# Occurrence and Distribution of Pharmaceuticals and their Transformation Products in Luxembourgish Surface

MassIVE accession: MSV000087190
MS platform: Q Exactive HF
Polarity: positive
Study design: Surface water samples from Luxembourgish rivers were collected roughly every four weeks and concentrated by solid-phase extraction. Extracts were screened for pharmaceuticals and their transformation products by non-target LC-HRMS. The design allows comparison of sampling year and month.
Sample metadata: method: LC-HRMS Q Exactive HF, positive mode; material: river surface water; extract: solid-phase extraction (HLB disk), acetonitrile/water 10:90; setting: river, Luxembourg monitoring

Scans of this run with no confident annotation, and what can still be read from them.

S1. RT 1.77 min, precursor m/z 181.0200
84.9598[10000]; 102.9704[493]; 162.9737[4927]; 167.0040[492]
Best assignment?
Reads as inorganic or metal-containing ion. Confidence 0.80.

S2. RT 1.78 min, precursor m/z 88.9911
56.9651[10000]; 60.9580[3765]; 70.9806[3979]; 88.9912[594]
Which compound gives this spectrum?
Reads as inorganic or metal-containing ion. Confidence 0.80.

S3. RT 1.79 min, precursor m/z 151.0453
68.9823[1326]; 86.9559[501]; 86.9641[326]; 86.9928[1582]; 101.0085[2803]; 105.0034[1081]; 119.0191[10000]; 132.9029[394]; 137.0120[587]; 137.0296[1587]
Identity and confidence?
Mass differences fit CH4O to 119.0191, C2H6O to 105.0034.

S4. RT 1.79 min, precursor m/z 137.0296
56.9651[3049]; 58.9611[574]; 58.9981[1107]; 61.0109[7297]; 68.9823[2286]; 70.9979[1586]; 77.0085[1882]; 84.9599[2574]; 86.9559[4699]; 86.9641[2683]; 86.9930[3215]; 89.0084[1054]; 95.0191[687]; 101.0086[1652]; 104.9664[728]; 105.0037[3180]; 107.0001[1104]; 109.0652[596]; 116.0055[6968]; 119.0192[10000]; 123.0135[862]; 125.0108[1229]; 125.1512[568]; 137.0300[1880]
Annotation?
Probably not a sample metabolite as such: magnesium adduct ion, MgC2H9O5+. This scan alone may not settle the call. Confidence 0.78.

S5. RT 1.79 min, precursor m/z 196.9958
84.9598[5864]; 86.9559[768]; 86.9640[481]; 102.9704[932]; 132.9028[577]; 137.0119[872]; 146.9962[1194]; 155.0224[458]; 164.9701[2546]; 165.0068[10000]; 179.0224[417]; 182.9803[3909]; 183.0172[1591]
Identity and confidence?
Probably not a sample metabolite as such: calcium adduct ion, CaC2H6N4O3Na+. Confidence 0.73.

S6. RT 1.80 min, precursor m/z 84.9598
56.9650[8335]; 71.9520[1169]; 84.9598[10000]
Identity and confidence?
Reads as inorganic or metal-containing ion. This scan alone may not settle the call. Confidence 0.72.

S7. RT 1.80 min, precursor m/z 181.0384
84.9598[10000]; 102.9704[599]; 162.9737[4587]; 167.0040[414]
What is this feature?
Reads as inorganic or metal-containing ion. Confidence 0.80.

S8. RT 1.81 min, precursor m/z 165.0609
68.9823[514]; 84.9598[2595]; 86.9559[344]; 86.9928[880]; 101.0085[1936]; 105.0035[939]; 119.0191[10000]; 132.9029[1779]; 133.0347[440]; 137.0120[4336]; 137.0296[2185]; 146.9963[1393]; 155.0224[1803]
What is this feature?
Probably not a sample metabolite as such: magnesium adduct ion, MgC4H13O5+. This scan alone may not settle the call. Confidence 0.92.
